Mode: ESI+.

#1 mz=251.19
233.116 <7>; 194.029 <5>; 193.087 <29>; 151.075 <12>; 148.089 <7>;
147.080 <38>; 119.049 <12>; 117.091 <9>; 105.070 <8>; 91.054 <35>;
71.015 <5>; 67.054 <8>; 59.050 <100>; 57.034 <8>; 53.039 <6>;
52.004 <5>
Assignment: Fragments with one fitting formula: 59.050 C3H7O+. tR 246 s.

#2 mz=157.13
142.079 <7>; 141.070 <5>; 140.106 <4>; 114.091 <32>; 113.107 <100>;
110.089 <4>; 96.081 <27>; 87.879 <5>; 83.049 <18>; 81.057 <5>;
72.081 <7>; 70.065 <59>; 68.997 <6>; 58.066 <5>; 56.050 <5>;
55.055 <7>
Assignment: Fragments with one fitting formula: 113.107 C6H13N2+. tR 251 s.

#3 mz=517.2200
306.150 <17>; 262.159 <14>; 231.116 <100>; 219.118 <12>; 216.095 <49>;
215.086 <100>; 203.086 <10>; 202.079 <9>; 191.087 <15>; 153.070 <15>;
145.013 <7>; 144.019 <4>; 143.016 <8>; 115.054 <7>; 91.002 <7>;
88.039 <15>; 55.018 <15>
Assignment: Fragments with one fitting formula: 115.054 C9H7+, 88.039 C3H6NO2+, 55.018 C3H3O+. tR 250 s.

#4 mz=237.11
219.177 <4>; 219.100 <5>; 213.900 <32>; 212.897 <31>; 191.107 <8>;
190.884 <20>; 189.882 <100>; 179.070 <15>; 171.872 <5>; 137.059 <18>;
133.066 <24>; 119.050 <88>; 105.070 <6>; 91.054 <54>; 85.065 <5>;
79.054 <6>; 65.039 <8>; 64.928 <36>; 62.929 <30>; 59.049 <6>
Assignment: Fragments with one fitting formula: 85.065 C5H9O+, 79.054 C6H7+, 65.039 C5H5+, 59.049 C3H7O+. tR 248 s.

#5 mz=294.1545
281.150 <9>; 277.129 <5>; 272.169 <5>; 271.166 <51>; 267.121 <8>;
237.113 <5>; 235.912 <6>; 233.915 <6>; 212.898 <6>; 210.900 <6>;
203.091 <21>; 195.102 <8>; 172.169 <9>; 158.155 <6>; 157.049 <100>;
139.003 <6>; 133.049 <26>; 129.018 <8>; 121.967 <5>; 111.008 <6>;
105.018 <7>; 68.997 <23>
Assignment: Fragments with one fitting formula: 105.018 C3H5O4+. tR 247 s.

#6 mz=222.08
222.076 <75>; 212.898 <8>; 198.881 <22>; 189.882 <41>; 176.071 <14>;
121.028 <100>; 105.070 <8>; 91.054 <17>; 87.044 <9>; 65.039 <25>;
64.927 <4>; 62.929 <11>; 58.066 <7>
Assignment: Fragments with one fitting formula: 105.070 C8H9+, 91.054 C7H7+, 87.044 C4H7O2+, 65.039 C5H5+, 58.066 C3H8N+. tR 251 s.

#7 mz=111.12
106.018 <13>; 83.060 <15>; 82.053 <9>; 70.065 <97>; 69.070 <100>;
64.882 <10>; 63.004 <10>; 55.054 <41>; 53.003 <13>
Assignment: Unassigned. tR 248 s.

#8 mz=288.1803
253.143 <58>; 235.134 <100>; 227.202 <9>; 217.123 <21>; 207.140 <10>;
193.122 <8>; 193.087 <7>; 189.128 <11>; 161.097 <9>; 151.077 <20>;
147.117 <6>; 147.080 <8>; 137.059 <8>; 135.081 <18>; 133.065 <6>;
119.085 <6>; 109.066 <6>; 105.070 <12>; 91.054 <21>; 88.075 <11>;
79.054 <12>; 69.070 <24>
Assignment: Fragments with one fitting formula: 147.117 C11H15+, 105.070 C8H9+, 88.075 C4H10NO+, 79.054 C6H7+, 69.070 C5H9+. tR 249 s.

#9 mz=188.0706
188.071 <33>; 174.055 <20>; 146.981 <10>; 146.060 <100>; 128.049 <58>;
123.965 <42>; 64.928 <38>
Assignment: Fragments with one fitting formula: 128.049 C9H6N+. tR 251 s.

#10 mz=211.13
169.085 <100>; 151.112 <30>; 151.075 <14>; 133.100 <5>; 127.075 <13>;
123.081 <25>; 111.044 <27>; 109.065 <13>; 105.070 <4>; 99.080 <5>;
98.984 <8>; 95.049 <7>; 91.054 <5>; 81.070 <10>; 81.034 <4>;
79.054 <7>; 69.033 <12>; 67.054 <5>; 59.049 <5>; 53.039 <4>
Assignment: Not annotated. tR 249 s.

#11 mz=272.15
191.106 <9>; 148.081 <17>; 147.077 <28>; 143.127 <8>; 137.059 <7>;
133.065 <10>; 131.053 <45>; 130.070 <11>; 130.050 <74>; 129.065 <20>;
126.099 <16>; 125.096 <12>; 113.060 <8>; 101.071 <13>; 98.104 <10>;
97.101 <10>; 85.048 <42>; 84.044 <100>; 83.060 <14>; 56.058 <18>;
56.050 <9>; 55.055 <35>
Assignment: Fragments with one fitting formula: 130.050 C5H8NO3+, 125.096 C8H13O+, 113.060 C6H9O2+, 101.071 C4H9N2O+, 97.101 C7H13+, 84.044 C4H6NO+, 83.060 C4H7N2+, 56.050 C3H6N+, 55.055 C4H7+. tR 249 s.

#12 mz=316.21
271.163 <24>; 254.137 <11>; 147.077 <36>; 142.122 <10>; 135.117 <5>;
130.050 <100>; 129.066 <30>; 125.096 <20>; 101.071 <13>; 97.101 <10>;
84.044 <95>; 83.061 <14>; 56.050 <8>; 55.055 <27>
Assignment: Fragments with one fitting formula: 125.096 C8H13O+, 101.071 C4H9N2O+, 97.101 C7H13+, 84.044 C4H6NO+, 83.061 C4H7N2+, 56.050 C3H6N+, 55.055 C4H7+. tR 248 s.

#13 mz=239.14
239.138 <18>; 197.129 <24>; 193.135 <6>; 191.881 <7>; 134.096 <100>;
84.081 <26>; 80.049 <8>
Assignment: Fragments with one fitting formula: 134.096 C9H12N+, 84.081 C5H10N+, 80.049 C5H6N+. tR 248 s.

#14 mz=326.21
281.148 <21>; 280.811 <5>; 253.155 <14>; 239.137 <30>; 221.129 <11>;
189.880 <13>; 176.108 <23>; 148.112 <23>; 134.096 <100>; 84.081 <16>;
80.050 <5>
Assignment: Fragments with one fitting formula: 148.112 C10H14N+, 134.096 C9H12N+, 84.081 C5H10N+, 80.050 C5H6N+. tR 246 s.

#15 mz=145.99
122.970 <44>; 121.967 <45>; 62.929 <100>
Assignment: Reads as inorganic or metal-containing ion. (p = 0.80). tR 249 s.

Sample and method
Source: Homo sapiens
Instrument: Q Exactive
Run details: method: pHILIC, Q Exactive, positive mode MS/MS; smoking: NonSmoker; clinical group: resistant hypertension patients; material: urine; extract: chloroform/methanol/water (1:3:1)
Study: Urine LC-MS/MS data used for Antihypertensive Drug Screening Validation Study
